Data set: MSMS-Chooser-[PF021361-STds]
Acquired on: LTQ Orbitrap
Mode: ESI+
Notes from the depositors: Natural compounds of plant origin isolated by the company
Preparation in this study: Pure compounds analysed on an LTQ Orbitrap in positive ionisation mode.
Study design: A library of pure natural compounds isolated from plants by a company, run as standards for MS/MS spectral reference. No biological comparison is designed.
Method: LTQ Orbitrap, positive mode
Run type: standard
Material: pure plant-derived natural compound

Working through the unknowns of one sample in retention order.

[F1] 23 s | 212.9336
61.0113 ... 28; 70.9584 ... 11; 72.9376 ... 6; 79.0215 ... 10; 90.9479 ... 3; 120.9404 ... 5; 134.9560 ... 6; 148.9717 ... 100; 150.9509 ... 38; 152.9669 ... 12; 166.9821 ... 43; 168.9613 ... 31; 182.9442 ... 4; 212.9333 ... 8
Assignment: Likely inorganic or metal-containing ion.

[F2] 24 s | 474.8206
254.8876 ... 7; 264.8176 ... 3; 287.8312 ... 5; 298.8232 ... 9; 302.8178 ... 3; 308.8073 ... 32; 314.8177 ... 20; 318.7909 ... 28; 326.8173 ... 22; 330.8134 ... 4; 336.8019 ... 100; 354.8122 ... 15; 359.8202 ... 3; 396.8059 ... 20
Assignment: Likely inorganic or metal-containing ion.

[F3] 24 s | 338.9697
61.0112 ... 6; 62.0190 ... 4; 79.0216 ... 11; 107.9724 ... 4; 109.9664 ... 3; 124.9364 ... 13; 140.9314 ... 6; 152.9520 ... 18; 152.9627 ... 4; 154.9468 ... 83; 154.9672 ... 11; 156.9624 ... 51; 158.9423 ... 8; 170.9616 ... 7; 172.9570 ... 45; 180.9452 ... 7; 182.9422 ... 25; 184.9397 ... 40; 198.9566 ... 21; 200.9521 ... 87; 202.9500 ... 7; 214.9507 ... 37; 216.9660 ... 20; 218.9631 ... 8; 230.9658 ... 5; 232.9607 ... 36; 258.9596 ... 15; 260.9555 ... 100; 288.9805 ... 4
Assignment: Likely inorganic or metal-containing ion.
